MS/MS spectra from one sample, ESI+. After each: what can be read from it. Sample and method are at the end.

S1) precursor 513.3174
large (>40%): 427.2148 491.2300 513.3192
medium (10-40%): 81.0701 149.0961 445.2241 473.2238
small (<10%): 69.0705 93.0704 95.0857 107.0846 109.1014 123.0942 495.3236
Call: Fragments with one fitting formula: 149.0961 C10H13O+, 109.1014 C8H13+, 95.0857 C7H11+, 93.0704 C7H9+, 81.0701 C6H9+, 69.0705 C5H9+. No formula scored well. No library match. It comes off at 293 s.

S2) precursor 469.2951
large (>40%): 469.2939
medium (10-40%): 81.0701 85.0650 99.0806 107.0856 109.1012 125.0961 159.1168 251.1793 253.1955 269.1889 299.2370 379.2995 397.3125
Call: Fragments with one fitting formula: 159.1168 C12H15+, 125.0961 C8H13O+, 109.1012 C8H13+, 107.0856 C8H11+, 99.0806 C6H11O+, 85.0650 C5H9O+, 81.0701 C6H9+. No formula scored well. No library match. It comes off at 237 s.

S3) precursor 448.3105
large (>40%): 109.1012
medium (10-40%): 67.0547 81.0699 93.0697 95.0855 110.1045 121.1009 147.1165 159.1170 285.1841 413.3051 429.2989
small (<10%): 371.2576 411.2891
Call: Fragments with one fitting formula: 159.1170 C12H15+, 147.1165 C11H15+, 121.1009 C9H13+, 109.1012 C8H13+, 95.0855 C7H11+, 93.0697 C7H9+, 81.0699 C6H9+, 67.0547 C5H7+. No formula scored well. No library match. It comes off at 293 s.

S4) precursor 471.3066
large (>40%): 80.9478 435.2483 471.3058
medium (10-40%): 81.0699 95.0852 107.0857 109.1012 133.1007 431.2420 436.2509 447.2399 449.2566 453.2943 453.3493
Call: Best ion formula, uncertain: C27H44NaO5+. This ion alone may not settle the call. Some main peaks are unassigned, so the spectrum may be mixed. It comes off at 322 s.

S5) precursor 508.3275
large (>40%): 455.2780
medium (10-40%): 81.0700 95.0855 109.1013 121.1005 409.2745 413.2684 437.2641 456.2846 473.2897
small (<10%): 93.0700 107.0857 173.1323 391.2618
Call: Best ion formula, uncertain: C28H46NO7+. (p = 0.70). It comes off at 273 s.
Peaks: m/z 81.0700 C6H9+; m/z 93.0700 C7H9+; m/z 95.0855 C7H11+; m/z 107.0857 C8H11+; m/z 109.1013 C8H13+; m/z 121.1005 C9H13+; m/z 173.1323 C13H17+; m/z 391.2618 C27H35O2+ (CH11NO5 lost); m/z 409.2745 C27H37O3+ (CH9NO4 lost); m/z 413.2684 C26H37O4+ (C2H9NO3 lost); m/z 455.2780 C28H39O5+ (2 H2O + NH3 lost); m/z 473.2897 C28H41O6+ (H2O + NH3 lost)

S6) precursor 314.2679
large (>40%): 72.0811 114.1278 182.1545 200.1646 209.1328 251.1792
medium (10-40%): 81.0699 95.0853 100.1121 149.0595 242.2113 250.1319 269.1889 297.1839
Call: The ion is C18H36NO3+. A better scan would help confirm this. (p = 0.92). It comes off at 266 s.
Peaks: m/z 72.0811 C4H10N+; m/z 81.0699 C6H9+; m/z 95.0853 C7H11+; m/z 100.1121 C6H14N+; m/z 114.1278 C7H16N+; m/z 182.1545 C11H20NO+ (C7H16O2 lost); m/z 200.1646 C11H22NO2+ (C7H14O lost); m/z 242.2113 C14H28NO2+ (C4H8O lost)

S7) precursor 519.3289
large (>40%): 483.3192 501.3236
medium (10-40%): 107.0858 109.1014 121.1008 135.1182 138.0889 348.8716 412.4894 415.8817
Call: Best ion formula, uncertain: C28H48NaO7+. It comes off at 284 s.

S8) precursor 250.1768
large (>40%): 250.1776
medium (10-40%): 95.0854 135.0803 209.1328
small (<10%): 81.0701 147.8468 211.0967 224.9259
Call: The ion is C13H25NNaO2+. This ion alone may not settle the call. It comes off at 284 s.

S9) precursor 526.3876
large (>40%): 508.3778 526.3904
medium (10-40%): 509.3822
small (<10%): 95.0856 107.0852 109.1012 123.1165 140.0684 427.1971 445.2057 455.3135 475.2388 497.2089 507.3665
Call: Neutral losses: H2O to 508.3778. Fragments with one fitting formula: 123.1165 C9H15+, 109.1012 C8H13+, 107.0852 C8H11+. Ranked ion formulas (unconfirmed): C26H57NO7P+ (58% of fragment height). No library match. It comes off at 304 s.

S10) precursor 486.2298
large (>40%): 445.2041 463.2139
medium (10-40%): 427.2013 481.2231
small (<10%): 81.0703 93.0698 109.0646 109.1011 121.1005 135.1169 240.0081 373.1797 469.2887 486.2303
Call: Fragments with one fitting formula: 135.1169 C10H15+, 121.1005 C9H13+, 109.1011 C8H13+, 109.0646 C7H9O+, 93.0698 C7H9+, 81.0703 C6H9+. No formula scored well. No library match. It comes off at 314 s.

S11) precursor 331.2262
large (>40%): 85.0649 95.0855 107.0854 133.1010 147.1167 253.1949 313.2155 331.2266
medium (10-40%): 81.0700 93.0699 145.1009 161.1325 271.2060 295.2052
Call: Ion C21H31O3+, likely [M+H]+ of C21H30O3; structure open. (p = 0.70). It comes off at 244 s.
Structure candidates, most likely first: CC(=O)C1CCC2C3CCC4CC(=O)C(=O)CC4(C)C3CCC12C as [M+H]+ 6%; CC(=O)C1(O)CCC2C3CCC4CC(O)CCC4(C)C3C(=O)CC21C as [M+H-H2O]+ 4%; CC(=O)C1CCC2C3CC(=O)C4CC(=O)CCC4(C)C3CCC12C as [M+H]+ 4%; not listed 86%
Peaks: m/z 81.0700 C6H9+; m/z 85.0649 C5H9O+; m/z 93.0699 C7H9+; m/z 95.0855 C7H11+; m/z 107.0854 C8H11+; m/z 133.1010 C10H13+ (C11H18O3 lost); m/z 145.1009 C11H13+ (C10H18O3 lost); m/z 147.1167 C11H15+ (C10H16O3 lost); m/z 161.1325 C12H17+ (C9H14O3 lost); m/z 253.1949 C19H25+ (C2H6O3 lost); m/z 271.2060 C19H27O+ (C2H4O2 lost); m/z 295.2052 C21H27O+ (2 H2O lost); m/z 313.2155 C21H29O2+ (H2O lost); m/z 331.2266 C21H31O3+ precursor

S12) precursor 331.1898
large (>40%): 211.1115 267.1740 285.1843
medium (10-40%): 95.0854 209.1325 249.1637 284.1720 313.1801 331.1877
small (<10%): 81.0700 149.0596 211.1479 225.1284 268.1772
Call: [M+H]+ of C20H26O4; a weak lead is 15-Hydroxy-7-oxodehydroabietic acid, CC(C)(O)c1ccc2c(c1)C(=O)CC1C(C)(C(=O)O)CCCC21C or something close to it. (p = 0.66). It comes off at 240 s.
Structure candidates for C20H26O4 [M+H]+, most likely first: 15-Hydroxy-7-oxodehydroabietic acid, CC(C)(O)c1ccc2c(c1)C(=O)CC1C(C)(C(=O)O)CCCC21C 24%; C=C(CO)c1ccc2c(c1)C(O)CC1C(C)(C(=O)O)CCCC21C 12%; not listed 64%
Peaks: m/z 81.0700 C6H9+; m/z 95.0854 C7H11+; m/z 149.0596 C9H9O2+ (C11H18O2 lost); m/z 209.1325 C16H17+ (C4H10O4 lost); m/z 211.1115 C15H15O+ (C5H12O3 lost); m/z 211.1479 C16H19+ (C4H8O4 lost); m/z 249.1637 C19H21+ (CH6O4 lost); m/z 267.1740 C19H23O+ (CH2O2 + H2O lost); m/z 285.1843 C19H25O2+ (CH2O2 lost); m/z 313.1801 C20H25O3+ (H2O lost); m/z 331.1877 C20H27O4+ precursor

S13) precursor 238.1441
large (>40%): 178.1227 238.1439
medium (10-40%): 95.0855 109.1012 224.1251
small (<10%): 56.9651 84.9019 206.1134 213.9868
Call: Neutral losses: C2H4O2 to 178.1227, C5H7NO3 to 109.1012. Fragments with one fitting formula: 109.1012 C8H13+, 95.0855 C7H11+. Ranked ion formulas (unconfirmed): C13H20NO3+ (57% of fragment height). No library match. It comes off at 282 s.

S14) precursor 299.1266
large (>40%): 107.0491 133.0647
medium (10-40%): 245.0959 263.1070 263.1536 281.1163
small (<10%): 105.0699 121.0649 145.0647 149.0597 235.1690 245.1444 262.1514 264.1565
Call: [M+H]+ of C18H18O4; probably Enterolactone, O=C1OCC(Cc2cccc(O)c2)C1Cc1cccc(O)c1 or a near isomer. Likely class: Furanoid lignans. (p = 0.89). It comes off at 255 s.
Structure candidates for C18H18O4 [M+H]+, most likely first: Enterolactone, O=C1OCC(Cc2cccc(O)c2)C1Cc1cccc(O)c1 50%; not listed 50%
Peaks: m/z 105.0699 C8H9+ (C10H10O4 lost); m/z 107.0491 C7H7O+ (C11H12O3 lost); m/z 121.0649 C8H9O+ (C10H10O3 lost); m/z 133.0647 C9H9O+ (C9H10O3 lost); m/z 145.0647 C10H9O+ (C8H10O3 lost); m/z 149.0597 C9H9O2+ (C9H10O2 lost); m/z 245.0959 C18H13O+ (3 H2O lost); m/z 263.1070 C18H15O2+ (2 H2O lost); m/z 281.1163 C18H17O3+ (H2O lost)

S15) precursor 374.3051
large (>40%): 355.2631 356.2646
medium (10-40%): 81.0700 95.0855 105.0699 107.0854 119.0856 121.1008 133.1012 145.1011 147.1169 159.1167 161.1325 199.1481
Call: Ion C24H40NO2+, likely [M+H-H2O]+ of C24H41NO3; structure open. A better scan would help confirm this. (p = 0.70). It comes off at 281 s.
Structure candidates, most likely first: CC(CCC(N)=O)C1CCC2C3CC=C4CC(O)CCC4(C)C3CCC12C as [M+H]+ 18%; CC(CCC(N)=O)C1CCC2C3CC(O)C4CC(O)CCC4(C)C3CCC12C as [M+H-H2O]+ (in silico) 10%; not listed 72%
Peaks: m/z 81.0700 C6H9+; m/z 95.0855 C7H11+; m/z 105.0699 C8H9+; m/z 107.0854 C8H11+; m/z 119.0856 C9H11+; m/z 121.1008 C9H13+; m/z 133.1012 C10H13+; m/z 145.1011 C11H13+; m/z 147.1169 C11H15+; m/z 159.1167 C12H15+; m/z 161.1325 C12H17+; m/z 199.1481 C15H19+ (C9H21NO2 lost)

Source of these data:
Species: Rattus norvegicus
MS platform: maXis
Material: feces
Method: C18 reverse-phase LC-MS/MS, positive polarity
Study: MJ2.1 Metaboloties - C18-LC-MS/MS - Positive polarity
